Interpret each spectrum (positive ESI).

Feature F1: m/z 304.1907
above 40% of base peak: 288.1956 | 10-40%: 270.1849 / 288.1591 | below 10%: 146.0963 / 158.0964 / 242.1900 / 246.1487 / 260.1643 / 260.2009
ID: Ion formula probably C18H26NO3+. RT = 4.4 min

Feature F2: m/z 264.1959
above 40% of base peak: 264.1954 [C16H26NO2+ (precursor)] | 10-40%: 246.1848 [C16H24NO+] | below 10%: 109.0645 [C7H9O+] / 123.0801 [C8H11O+] / 135.1040 / 148.0755 [C9H10NO+] / 148.1114 [C10H14N+] / 150.0910 [C9H12NO+] / 162.0910 [C10H12NO+] / 162.1274 [C11H16N+] / 164.1068 [C10H14NO+] / 174.1273 [C12H16N+] / 176.1430 [C12H18N+] / 189.0781 / 190.1596 / 204.1014 / 204.1378 [C13H18NO+] / 206.1531 [C13H20NO+] / 218.1173 / 218.1536 [C14H20NO+] / 218.1897 [C15H24N+] / 220.1693 [C14H22NO+] / 228.1745 [C16H22N+] / 232.0963 / 236.1640 [C14H22NO2+] / 246.1118 / 246.1480 / 247.1312
ID: Ion C16H26NO2+, likely [M+H]+ of C16H25NO2; structure open. RT = 4.5 min

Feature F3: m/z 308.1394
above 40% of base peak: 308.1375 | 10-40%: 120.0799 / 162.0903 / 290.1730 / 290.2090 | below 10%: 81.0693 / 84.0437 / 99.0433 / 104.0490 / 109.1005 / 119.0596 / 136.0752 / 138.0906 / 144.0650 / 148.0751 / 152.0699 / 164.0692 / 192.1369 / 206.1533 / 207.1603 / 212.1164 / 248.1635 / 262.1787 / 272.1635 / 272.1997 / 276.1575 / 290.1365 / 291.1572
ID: By mass alone: 152.0699 C8H10NO2+, 148.0751 C9H10NO+, 138.0906 C8H12NO+, 136.0752 C8H10NO+, 109.1005 C8H13+, 104.0490 C7H6N+, 84.0437 C4H6NO+, 81.0693 C6H9+. Often a marker: 84.0437 (glutamate or glutamine fragment); isomers are possible. No formula scored well. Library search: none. RT = 4.5 min

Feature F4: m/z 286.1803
above 40% of base peak: 286.1797 [C18H24NO2+ (precursor)] | 10-40%: 150.0546 [C8H8NO2+] / 216.1015 [C13H14NO2+] | below 10%: 69.0696 [C5H9+] / 70.0649 [C4H8N+] / 81.0696 [C6H9+] / 85.0645 [C5H9O+] / 93.0696 [C7H9+] / 95.0853 [C7H11+] / 107.0852 [C8H11+] / 121.1008 [C9H13+] / 124.0752 [C7H10NO+] / 135.1164 [C10H15+] / 137.0956 [C9H13O+] / 145.1009 [C11H13+] / 150.0906 [C9H12NO+] / 163.1115 [C11H15O+] / 166.1225 [C10H16NO+] / 169.0856 / 188.1067 [C12H14NO+] / 198.1483 [C11H20NO2+] / 208.1327 [C12H18NO2+] / 226.1433 / 230.1170 [C14H16NO2+] / 233.1167 / 244.1697 [C16H22NO+] / 251.1276 / 268.1542
ID: Ion C18H24NO2+, likely [M+H]+ of C18H23NO2; structure open. RT = 4.9 min

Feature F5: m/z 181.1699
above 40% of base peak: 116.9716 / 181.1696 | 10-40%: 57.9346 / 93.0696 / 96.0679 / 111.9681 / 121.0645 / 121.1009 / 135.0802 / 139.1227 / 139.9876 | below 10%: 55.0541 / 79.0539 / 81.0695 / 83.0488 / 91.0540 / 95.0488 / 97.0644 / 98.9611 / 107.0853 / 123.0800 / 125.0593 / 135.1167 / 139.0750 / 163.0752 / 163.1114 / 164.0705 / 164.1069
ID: Neutral losses: C3H6 to 139.1227. By mass alone: 139.1227 C8H15N2+, 135.1167 C10H15+, 121.1009 C9H13+, 107.0853 C8H11+, 93.0696 C7H9+, 81.0695 C6H9+, 79.0539 C6H7+. No formula scored well. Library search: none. RT = 5.0 min

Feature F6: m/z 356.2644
above 40% of base peak: 103.0750 [C5H11O2+] / 147.1013 [C7H15O3+] | 10-40%: 130.0859 / 170.1173 [C9H16NO2+] / 338.2322 | below 10%: 70.0648 / 99.0436 [C5H7O2+] / 107.0854 [C8H11+] / 109.1009 [C8H13+] / 117.0908 [C6H13O2+] / 125.0958 [C8H13O+] / 136.0753 / 144.0806 / 154.1226 [C9H16NO+] / 156.1018 [C8H14NO2+] / 165.1117 [C7H17O4+] / 205.1431 / 210.0333 / 236.0490 / 254.0597 / 256.0384 / 289.1023 / 309.9005 / 316.0598 / 320.1410 / 320.2216 / 338.1525 / 339.2374
ID: Ion formula probably C16H38NO7+. The call may need more than this one scan. RT = 5.2 min.
Possible structures for C16H34O7 [M+NH4]+ (probability): CCCCOCCOCCOCCOCCOCCOCCO 37%; none of these 63%

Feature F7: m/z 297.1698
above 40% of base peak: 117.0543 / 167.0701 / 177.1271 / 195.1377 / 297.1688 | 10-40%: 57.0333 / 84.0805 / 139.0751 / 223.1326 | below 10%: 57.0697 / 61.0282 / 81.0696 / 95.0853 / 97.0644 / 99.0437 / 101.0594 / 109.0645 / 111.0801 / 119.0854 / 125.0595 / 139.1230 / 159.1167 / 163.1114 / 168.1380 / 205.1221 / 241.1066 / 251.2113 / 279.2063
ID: By mass alone: 168.1380 C10H18NO+, 167.0701 C9H11O3+, 163.1114 C11H15O+, 159.1167 C12H15+, 139.0751 C8H11O2+, 117.0543 C5H9O3+, 111.0801 C7H11O+, 97.0644 C6H9O+, 84.0805 C5H10N+, 61.0282 C2H5O2+, 57.0333 C3H5O+. Often a marker: 84.0805 (lysine or pipecolate immonium); isomers are possible. No formula scored well. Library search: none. RT = 5.2 min

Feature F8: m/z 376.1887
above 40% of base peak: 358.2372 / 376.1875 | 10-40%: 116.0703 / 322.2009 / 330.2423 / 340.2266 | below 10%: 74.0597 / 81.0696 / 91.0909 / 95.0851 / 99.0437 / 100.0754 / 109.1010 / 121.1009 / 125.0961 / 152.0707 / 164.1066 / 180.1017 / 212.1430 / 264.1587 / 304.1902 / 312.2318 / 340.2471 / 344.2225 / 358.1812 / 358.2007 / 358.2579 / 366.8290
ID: By mass alone: 164.1066 C10H14NO+, 152.0707 C8H10NO2+, 125.0961 C8H13O+, 121.1009 C9H13+, 116.0703 C5H10NO2+, 109.1010 C8H13+, 100.0754 C5H10NO+, 99.0437 C5H7O2+, 95.0851 C7H11+, 81.0696 C6H9+, 74.0597 C3H8NO+. No formula scored well. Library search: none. RT = 5.4 min

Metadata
Acquired on: Orbitrap Fusion Lumos
Study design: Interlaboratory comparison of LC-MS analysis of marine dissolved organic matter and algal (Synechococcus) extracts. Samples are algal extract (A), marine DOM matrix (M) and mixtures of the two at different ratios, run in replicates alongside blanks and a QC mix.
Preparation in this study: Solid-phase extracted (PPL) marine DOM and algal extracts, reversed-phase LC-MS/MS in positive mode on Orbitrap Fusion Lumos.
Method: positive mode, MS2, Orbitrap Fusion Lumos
Material: algal extract
Project: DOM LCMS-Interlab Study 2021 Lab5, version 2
